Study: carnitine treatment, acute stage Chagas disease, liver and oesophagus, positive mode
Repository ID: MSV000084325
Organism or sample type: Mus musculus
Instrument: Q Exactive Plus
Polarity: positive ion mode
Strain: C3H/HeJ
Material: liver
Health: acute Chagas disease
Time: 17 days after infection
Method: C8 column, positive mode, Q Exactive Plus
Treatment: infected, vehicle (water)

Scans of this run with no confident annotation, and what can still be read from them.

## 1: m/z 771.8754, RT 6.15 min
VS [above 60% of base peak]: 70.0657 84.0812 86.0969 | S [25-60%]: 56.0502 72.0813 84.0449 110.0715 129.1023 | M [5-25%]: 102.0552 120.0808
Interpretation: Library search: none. No formula scored well. Fragments with one fitting formula: 120.0808 C8H10N+, 110.0715 C5H8N3+, 102.0552 C4H8NO2+, 86.0969 C5H12N+, 84.0812 C5H10N+, 84.0449 C4H6NO+, 72.0813 C4H10N+, 70.0657 C4H8N+, 56.0502 C3H6N+. Possible markers: 120.0808 (phenylalanine immonium), 110.0715 (histidine immonium), 86.0969 (leucine or isoleucine immonium).

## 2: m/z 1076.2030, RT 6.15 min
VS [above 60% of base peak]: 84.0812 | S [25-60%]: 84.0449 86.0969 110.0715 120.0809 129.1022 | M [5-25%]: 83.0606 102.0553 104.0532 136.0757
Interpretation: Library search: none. No formula scored well. Fragments with one fitting formula: 120.0809 C8H10N+, 110.0715 C5H8N3+, 102.0553 C4H8NO2+, 86.0969 C5H12N+, 84.0812 C5H10N+, 84.0449 C4H6NO+, 83.0606 C4H7N2+. Possible markers: 120.0809 (phenylalanine immonium), 110.0715 (histidine immonium), 86.0969 (leucine or isoleucine immonium).

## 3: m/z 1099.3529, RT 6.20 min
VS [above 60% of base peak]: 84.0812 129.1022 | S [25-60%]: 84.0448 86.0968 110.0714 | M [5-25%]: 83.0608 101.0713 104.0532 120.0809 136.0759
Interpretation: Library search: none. No formula scored well. Fragments with one fitting formula: 136.0759 C8H10NO+, 120.0809 C8H10N+, 110.0714 C5H8N3+, 101.0713 C4H9N2O+, 86.0968 C5H12N+, 84.0812 C5H10N+, 84.0448 C4H6NO+, 83.0608 C4H7N2+. Possible markers: 120.0809 (phenylalanine immonium), 110.0714 (histidine immonium), 86.0968 (leucine or isoleucine immonium).
